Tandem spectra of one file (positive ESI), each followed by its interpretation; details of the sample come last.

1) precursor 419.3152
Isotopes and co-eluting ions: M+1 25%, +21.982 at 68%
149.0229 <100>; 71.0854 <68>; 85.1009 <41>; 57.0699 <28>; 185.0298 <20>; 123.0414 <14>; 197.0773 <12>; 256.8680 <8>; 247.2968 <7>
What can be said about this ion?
C26H43O4+; most likely C26H42O4 as [M+H]+. No structure assigned. Class: Benzene and substituted derivatives. Confidence 0.96. Observed at 16.0 min.
Peak assignments: 149.0229 C8H5O3+; 85.1009 C6H13+; 71.0854 C5H11+; 57.0699 C4H9+
Structure candidates for C26H42O4 [M+H]+, most likely first: Diisononyl phthalate, CC(C)CCCCCCOC(=O)c1ccccc1C(=O)OCCCCCCC(C)C: 30%; Bis(3,5,5-trimethylhexyl) phthalate, CC(CCOC(=O)c1ccccc1C(=O)OCCC(C)CC(C)(C)C)CC(C)(C)C: 5%; bis(2,4-dimethylheptyl) benzene-1,2-dicarboxylate, CCCC(C)CC(C)COC(=O)c1ccccc1C(=O)OCC(C)CC(C)CCC: 3%; something else: 62%

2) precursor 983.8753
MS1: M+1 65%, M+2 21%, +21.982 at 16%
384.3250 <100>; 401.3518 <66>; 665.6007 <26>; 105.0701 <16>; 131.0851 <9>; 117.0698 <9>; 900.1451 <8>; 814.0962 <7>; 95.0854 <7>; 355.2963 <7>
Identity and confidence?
By mass alone: 131.0851 C10H11+, 117.0698 C9H9+, 105.0701 C8H9+, 95.0854 C7H11+. Observed at 16.1 min.

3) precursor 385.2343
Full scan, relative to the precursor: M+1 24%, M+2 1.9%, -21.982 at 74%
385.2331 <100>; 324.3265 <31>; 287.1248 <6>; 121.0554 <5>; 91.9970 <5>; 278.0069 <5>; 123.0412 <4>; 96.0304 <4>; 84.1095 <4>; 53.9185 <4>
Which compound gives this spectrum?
Best ion formula, uncertain: C22H34NaO4+. This scan alone may not settle the call. Observed at 16.1 min.

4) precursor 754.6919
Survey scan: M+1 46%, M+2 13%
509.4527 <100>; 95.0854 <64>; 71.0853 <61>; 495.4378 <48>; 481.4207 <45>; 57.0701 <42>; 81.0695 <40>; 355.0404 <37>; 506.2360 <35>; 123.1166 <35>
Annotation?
Ion formula C46H92NO6+; adduct and structure open. Observed at 16.1 min.

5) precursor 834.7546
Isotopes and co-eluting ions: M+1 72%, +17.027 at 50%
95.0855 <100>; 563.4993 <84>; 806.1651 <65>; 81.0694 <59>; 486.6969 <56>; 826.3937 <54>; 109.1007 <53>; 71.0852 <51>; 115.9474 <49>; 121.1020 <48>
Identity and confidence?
Best ion formula, uncertain: C52H100NO6+. Observed at 16.2 min.

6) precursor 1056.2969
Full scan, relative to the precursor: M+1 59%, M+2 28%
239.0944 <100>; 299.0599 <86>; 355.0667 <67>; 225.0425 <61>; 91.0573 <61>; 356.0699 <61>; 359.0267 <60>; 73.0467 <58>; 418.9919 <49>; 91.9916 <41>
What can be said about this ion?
Reads as siloxane background ion. Confidence 0.95. Observed at 16.2 min.

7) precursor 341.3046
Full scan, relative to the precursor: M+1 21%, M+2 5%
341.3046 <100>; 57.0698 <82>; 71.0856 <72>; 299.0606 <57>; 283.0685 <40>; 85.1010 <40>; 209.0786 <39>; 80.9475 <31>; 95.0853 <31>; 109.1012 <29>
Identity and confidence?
Tentatively the lipid MG 18:0 (C21H42O4, [M+H-H2O]+). Observed at 16.3 min.

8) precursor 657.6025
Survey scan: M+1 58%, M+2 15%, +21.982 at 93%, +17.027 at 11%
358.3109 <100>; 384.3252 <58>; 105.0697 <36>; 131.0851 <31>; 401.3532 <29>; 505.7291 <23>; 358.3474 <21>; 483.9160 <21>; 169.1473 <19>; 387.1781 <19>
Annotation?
By mass alone: 131.0851 C10H11+, 105.0697 C8H9+. Observed at 16.4 min.

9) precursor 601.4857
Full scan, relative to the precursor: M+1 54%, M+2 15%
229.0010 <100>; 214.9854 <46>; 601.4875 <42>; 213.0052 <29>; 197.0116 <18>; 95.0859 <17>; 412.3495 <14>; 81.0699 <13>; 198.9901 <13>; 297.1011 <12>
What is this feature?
By mass alone: 95.0859 C7H11+, 81.0699 C6H9+. Observed at 16.4 min.

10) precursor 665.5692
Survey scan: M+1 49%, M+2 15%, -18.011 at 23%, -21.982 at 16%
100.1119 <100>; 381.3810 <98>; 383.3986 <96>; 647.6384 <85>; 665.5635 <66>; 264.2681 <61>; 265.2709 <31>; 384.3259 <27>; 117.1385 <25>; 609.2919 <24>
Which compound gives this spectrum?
By mass alone: 117.1385 C6H17N2+, 100.1119 C6H14N+. Observed at 16.5 min.

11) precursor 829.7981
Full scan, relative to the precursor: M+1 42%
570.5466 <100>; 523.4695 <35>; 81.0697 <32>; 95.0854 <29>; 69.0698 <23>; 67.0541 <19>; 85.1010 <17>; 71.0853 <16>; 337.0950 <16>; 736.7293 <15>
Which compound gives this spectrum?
By mass alone: 95.0854 C7H11+, 85.1010 C6H13+, 81.0697 C6H9+, 71.0853 C5H11+, 69.0698 C5H9+, 67.0541 C5H7+. Observed at 16.5 min.

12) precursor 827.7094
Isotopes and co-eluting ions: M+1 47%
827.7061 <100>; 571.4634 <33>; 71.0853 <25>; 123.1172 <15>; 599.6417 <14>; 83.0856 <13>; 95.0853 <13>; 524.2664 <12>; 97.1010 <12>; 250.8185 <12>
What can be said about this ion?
Ion formula C51H96NaO6+; adduct and structure open. This ion alone may not settle the call. Observed at 16.5 min.

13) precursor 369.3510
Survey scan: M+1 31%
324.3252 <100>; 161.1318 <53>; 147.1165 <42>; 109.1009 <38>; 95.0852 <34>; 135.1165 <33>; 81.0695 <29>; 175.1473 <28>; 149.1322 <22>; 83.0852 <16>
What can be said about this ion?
By mass alone: 161.1318 C12H17+, 149.1322 C11H17+, 147.1165 C11H15+, 135.1165 C10H15+, 109.1009 C8H13+, 95.0852 C7H11+, 83.0852 C6H11+, 81.0695 C6H9+. Observed at 16.6 min.

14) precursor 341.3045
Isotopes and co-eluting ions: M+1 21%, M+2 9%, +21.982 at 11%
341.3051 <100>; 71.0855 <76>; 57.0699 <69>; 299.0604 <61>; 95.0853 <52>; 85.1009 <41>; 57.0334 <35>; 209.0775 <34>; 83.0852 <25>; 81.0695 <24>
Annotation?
Tentatively the lipid MG 18:0 (C21H42O4, [M+H-H2O]+). Confidence 0.55. Observed at 16.6 min.
Peak assignments: 341.3051 C21H41O3+ (precursor); 95.0853 C7H11+; 85.1009 C6H13+; 83.0852 C6H11+; 81.0695 C6H9+; 71.0855 C5H11+; 57.0699 C4H9+; 57.0334 C3H5O+

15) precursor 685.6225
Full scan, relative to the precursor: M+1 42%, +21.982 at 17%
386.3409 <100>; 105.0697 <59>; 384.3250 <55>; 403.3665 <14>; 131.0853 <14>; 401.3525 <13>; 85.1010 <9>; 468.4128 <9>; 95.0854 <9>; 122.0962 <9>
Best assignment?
Best ion formula, uncertain: C44H81N2O3+. Confidence 0.67. Observed at 16.7 min.
Peak assignments: 403.3665 C26H47N2O+; 401.3525 C26H45N2O+; 386.3409 C26H44NO+; 384.3250 C26H42NO+; 131.0853 C10H11+; 122.0962 C8H12N+; 105.0697 C8H9+; 95.0854 C7H11+; 85.1010 C6H13+
Structure candidates for C44H80N2O3 [M+H]+, most likely first: CCCCCCCCCCCCCCCCCC(=O)NCc1cccc(CNC(=O)CCCCCCCCCCC(O)CCCCCC)c1: 15%; CCCCCCCCCCCCCCCCCC(=O)NCc1ccc(CNC(=O)CCCCCCCCCCC(O)CCCCCC)cc1 (in silico): 4%; something else: 81%

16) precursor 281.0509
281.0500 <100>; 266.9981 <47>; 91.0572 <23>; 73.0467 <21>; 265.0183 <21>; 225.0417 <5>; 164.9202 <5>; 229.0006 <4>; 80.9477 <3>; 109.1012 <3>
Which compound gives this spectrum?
Reads as siloxane background ion. Confidence 0.95. Observed at 16.7 min.

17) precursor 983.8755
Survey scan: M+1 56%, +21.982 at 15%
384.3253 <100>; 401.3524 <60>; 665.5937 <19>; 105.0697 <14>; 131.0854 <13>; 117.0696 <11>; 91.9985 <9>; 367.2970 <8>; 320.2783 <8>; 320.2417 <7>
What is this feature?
By mass alone: 131.0854 C10H11+, 117.0696 C9H9+, 105.0697 C8H9+. Observed at 16.7 min.

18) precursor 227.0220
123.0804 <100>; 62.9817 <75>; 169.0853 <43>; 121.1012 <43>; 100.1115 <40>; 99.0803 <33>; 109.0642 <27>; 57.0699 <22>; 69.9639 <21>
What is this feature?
By mass alone: 57.0699 C4H9+. The spectrum may be mixed. Observed at 16.8 min.

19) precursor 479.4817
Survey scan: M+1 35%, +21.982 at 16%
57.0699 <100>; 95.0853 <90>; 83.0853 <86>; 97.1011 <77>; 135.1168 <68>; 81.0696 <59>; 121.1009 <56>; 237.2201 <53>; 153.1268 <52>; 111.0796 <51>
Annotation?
Best ion formula, uncertain: C32H63O2+. Confidence 0.57. Observed at 16.8 min.
Peak assignments: 237.2201 C16H29O+; 153.1268 C10H17O+; 135.1168 C10H15+; 121.1009 C9H13+; 111.0796 C7H11O+; 97.1011 C7H13+; 95.0853 C7H11+; 83.0853 C6H11+; 81.0696 C6H9+; 57.0699 C4H9+
Structure candidates for C32H62O2 [M+H]+, most likely first: Palmitoleyl palmitate, CCCCCCC=CCCCCCCCCOC(=O)CCCCCCCCCCCCCCC: 8%; Myristyl oleate, CCCCCCCCC=CCCCCCCCC(=O)OCCCCCCCCCCCCCC: 6%; Oleyl myristate, CCCCCCCCC=CCCCCCCCCOC(=O)CCCCCCCCCCCCC: 6%; 1-O-hexadecyl (9Z)-hexadecenoate, CCCCCCC=CCCCCCCCC(=O)OCCCCCCCCCCCCCCCC: 5%; something else: 75%

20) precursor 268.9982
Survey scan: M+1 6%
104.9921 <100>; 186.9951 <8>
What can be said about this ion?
Probably not a sample metabolite as such: salt cluster ion, C6H9O6Na4+. Confidence 0.97. Observed at 16.8 min.

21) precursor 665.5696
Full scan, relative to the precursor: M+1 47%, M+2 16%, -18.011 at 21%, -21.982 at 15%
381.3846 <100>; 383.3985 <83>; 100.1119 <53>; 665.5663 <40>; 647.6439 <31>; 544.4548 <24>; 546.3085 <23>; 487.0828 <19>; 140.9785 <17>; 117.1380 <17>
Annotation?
By mass alone: 117.1380 C6H17N2+, 100.1119 C6H14N+. Observed at 16.8 min.

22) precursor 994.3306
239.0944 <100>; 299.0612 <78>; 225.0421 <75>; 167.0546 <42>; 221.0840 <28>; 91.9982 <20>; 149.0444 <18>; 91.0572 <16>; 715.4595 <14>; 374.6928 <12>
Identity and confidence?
Reads as siloxane background ion. Confidence 0.95. Observed at 16.8 min.

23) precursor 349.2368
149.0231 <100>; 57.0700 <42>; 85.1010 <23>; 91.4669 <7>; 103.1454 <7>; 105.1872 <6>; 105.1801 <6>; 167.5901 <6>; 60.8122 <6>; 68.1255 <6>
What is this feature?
Tentatively 2-O-(8-methylnonyl) 1-O-propyl benzene-1,2-dicarboxylate, CCCOC(=O)c1ccccc1C(=O)OCCCCCCCC(C)C or a related isomer (C21H32O4, [M+H]+). Class: Benzene and substituted derivatives. Confidence 0.52. The spectrum may be mixed. Observed at 16.9 min.
Peak assignments: 149.0231 C8H5O3+; 85.1010 C6H13+; 57.0700 C4H9+

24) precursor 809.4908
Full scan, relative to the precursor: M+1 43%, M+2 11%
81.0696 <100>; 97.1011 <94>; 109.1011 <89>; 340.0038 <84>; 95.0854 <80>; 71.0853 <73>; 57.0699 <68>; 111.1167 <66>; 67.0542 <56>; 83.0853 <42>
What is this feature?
By mass alone: 111.1167 C8H15+, 109.1011 C8H13+, 97.1011 C7H13+, 95.0854 C7H11+, 83.0853 C6H11+, 81.0696 C6H9+, 71.0853 C5H11+, 67.0542 C5H7+, 57.0699 C4H9+. Observed at 16.9 min.

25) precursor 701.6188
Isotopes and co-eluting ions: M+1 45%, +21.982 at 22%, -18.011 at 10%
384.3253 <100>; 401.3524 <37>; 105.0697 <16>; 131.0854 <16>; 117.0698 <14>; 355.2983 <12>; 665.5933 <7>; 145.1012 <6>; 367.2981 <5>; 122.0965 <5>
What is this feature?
Best ion formula, uncertain: C44H81N2O4+. Class: Fatty Acyls. Confidence 0.67. Observed at 16.9 min.
Peak assignments: 401.3524 C26H45N2O+; 384.3253 C26H42NO+; 367.2981 C26H39O+; 355.2983 C25H39O+; 145.1012 C11H13+; 131.0854 C10H11+; 122.0965 C8H12N+; 117.0698 C9H9+; 105.0697 C8H9+
Structure candidates for C44H80N2O4 [M+H]+, most likely first: CCCCCCC(O)CCCCCCCCCCC(=O)NCc1cccc(CNC(=O)CCCCCCCCCCC(O)CCCCCC)c1: 47%; something else: 53%

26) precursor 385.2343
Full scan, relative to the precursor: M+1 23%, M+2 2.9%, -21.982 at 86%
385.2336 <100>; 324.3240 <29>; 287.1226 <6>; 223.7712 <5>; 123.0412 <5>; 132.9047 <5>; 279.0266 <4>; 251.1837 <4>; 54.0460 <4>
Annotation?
Best ion formula, uncertain: C22H34NaO4+. This scan alone may not settle the call. Observed at 16.9 min.

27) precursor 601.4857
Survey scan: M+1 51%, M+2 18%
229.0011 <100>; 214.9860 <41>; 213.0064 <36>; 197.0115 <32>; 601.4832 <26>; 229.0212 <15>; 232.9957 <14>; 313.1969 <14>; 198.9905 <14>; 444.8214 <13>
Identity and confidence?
No annotation. Observed at 16.9 min.

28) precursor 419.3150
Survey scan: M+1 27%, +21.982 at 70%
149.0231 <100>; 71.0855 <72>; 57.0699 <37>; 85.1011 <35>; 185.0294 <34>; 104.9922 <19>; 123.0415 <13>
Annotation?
C26H43O4+; most likely C26H42O4 as [M+H]+. No structure assigned. Class: Benzene and substituted derivatives. Confidence 0.96. Observed at 17.1 min.
Peak assignments: 149.0231 C8H5O3+; 85.1011 C6H13+; 71.0855 C5H11+; 57.0699 C4H9+
Structure candidates for C26H42O4 [M+H]+, most likely first: Diisononyl phthalate, CC(C)CCCCCCOC(=O)c1ccccc1C(=O)OCCCCCCC(C)C: 30%; Bis(3,5,5-trimethylhexyl) phthalate, CC(CCOC(=O)c1ccccc1C(=O)OCCC(C)CC(C)(C)C)CC(C)(C)C: 5%; bis(2,4-dimethylheptyl) benzene-1,2-dicarboxylate, CCCC(C)CC(C)COC(=O)c1ccccc1C(=O)OCC(C)CC(C)CCC: 3%; something else: 62%

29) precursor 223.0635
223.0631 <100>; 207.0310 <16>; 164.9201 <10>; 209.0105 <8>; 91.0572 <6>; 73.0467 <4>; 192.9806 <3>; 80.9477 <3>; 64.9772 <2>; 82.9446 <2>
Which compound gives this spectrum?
Reads as siloxane background ion. Confidence 0.95. Observed at 17.2 min.

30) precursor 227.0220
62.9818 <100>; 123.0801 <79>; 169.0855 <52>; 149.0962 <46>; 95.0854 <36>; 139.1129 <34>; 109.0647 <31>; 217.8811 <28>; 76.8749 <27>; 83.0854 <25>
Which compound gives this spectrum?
Unassigned. The spectrum may be mixed. Observed at 17.3 min.

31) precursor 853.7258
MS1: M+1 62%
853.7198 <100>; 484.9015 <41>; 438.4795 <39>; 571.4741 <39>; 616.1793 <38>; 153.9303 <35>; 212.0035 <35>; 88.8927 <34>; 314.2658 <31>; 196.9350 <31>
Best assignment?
Ion formula C53H98NaO6+; adduct and structure open. This ion alone may not settle the call. Much of the strong signal is not assigned to this ion. Observed at 17.3 min.

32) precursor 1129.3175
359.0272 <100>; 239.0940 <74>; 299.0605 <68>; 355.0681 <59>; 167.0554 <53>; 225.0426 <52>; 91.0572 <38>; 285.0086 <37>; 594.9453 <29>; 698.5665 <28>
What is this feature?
Reads as siloxane background ion. This scan alone may not settle the call. Confidence 0.93. Observed at 17.3 min.

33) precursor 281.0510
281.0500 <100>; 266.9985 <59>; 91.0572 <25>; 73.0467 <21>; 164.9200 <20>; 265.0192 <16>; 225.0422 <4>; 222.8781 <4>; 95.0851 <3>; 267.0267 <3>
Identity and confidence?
Reads as siloxane background ion. Confidence 0.95. Observed at 17.4 min.

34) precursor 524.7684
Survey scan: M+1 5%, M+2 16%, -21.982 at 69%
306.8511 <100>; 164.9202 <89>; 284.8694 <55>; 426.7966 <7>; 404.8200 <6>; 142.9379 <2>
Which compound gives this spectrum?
Reads as inorganic or metal-containing ion. Confidence 0.80. Observed at 17.6 min.

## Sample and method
Source: Homo sapiens
Mass spectrometer: Thermo Q Exactive Orbitrap
Run details: genotype: wild type; strain: A549; material: lung cancer cells; time: 24 hours; method: reversed phase C18, positive mode; treatment: 10pc FBS and [U-13C6] glucose
Study: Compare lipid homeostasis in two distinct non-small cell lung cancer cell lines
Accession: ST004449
